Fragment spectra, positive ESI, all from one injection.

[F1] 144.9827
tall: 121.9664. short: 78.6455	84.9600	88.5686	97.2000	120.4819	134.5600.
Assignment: Likely inorganic or metal-containing ion. A better scan would help confirm this. Estimated probability 0.78. Observed at 772 s. Collision energy 30.

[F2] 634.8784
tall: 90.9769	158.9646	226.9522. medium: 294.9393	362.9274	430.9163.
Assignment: Likely inorganic or metal-containing ion. Estimated probability 0.80. Observed at 762 s. Collision energy 30.

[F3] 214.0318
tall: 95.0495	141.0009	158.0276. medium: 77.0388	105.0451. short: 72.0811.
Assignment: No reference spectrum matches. No confident formula. The spectrum may be mixed. Observed at 764 s. Collision energy 30.

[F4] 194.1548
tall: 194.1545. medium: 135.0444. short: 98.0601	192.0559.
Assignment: Ion formula C12H20NO+; adduct and structure open. A better scan would help confirm this. Observed at 762 s. Collision energy 30.

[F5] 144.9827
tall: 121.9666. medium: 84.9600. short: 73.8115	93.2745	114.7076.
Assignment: Likely inorganic or metal-containing ion. A better scan would help confirm this. Estimated probability 0.78. Observed at 778 s. Collision energy 30.

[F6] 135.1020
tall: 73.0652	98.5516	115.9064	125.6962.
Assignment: Ion formula C6H15O3+; adduct and structure open. A better scan would help confirm this. Some main peaks are unassigned, so the spectrum may be mixed. Observed at 767 s. Collision energy 30.

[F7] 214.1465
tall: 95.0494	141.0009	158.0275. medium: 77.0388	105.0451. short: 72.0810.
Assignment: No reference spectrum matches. No confident formula. The spectrum may be mixed. Observed at 764 s. Collision energy 30.

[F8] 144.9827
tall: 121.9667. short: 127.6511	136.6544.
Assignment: Likely inorganic or metal-containing ion. A better scan would help confirm this. Estimated probability 0.78. Observed at 775 s. Collision energy 30.

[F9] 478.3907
tall: 88.1124 [C5H14N+].
Assignment: Ion formula C29H52NO4+; adduct and structure open. Class: Steroids and steroid derivatives. A better scan would help confirm this. Estimated probability 0.92. Observed at 761 s. Collision energy 30.

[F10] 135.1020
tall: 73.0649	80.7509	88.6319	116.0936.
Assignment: Ion formula C6H15O3+; adduct and structure open. A better scan would help confirm this. Some main peaks are unassigned, so the spectrum may be mixed. Observed at 773 s. Collision energy 30.

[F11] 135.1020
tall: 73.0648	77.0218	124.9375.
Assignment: Ion C6H15O3+, likely [M+H]+ of C6H14O3; structure open. Observed at 770 s. Collision energy 30.

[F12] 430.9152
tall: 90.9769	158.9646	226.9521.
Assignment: Likely salt cluster ion: C6H6O12Na7+. Estimated probability 0.84. Observed at 761 s. Collision energy 30.

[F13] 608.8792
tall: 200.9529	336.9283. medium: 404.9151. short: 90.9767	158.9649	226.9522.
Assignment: Likely inorganic or metal-containing ion. Estimated probability 0.80. Observed at 765 s. Collision energy 30.

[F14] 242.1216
tall: 242.1215 [C12H20NO2S+ (precursor)]. medium: 106.0655 [C7H8N+ (C5H12O2S lost)]. short: 168.0477 [C8H10NOS+ (C4H10O lost)]	186.0587	196.0425	196.0790 [C10H14NOS+ (C2H6O lost)]	198.0952 [C10H16NOS+ (C2H4O lost)]	200.9342	213.0448	214.0901 [C10H16NO2S+ (C2H4 lost)].
Assignment: Tentative composition C12H20NO2S+. This spectrum alone may not be enough to confirm it. Estimated probability 0.79. Observed at 763 s. Collision energy 30.

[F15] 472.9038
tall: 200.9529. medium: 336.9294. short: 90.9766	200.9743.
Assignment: Likely inorganic or metal-containing ion. Estimated probability 0.80. Observed at 764 s. Collision energy 30.

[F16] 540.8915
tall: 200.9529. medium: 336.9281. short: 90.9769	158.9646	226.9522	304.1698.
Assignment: Likely inorganic or metal-containing ion. Estimated probability 0.80. Observed at 765 s. Collision energy 30.

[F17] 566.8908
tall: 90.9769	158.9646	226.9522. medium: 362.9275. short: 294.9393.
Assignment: Likely inorganic or metal-containing ion. Estimated probability 0.80. Observed at 762 s. Collision energy 30.

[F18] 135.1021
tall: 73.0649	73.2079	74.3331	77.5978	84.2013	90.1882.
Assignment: Ion formula C6H15O3+; adduct and structure open. A better scan would help confirm this. Some main peaks are unassigned, so the spectrum may be mixed. Observed at 775 s. Collision energy 30.

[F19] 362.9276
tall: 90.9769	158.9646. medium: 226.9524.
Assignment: Likely inorganic or metal-containing ion. Estimated probability 0.80. Observed at 762 s. Collision energy 30.

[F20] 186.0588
tall: 186.0588 [C8H12NO2S+ (precursor)]. medium: 106.0655 [C7H8N+ (CH4O2S lost)]. short: 93.0576 [C6H7N+•]	168.0481 [C8H10NOS+ (H2O lost)].
Assignment: Tentative composition C8H12NO2S+. This spectrum alone may not be enough to confirm it. Estimated probability 0.73. Observed at 763 s. Collision energy 30.

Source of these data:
Sample origin: Homo sapiens
Mass spectrometer: Thermo Q Exactive Plus Orbitrap
Method: CSH, positive mode
Material: jejunum lumen supernatant
Time: time point 1
Sample: factor: Time point 1
Study: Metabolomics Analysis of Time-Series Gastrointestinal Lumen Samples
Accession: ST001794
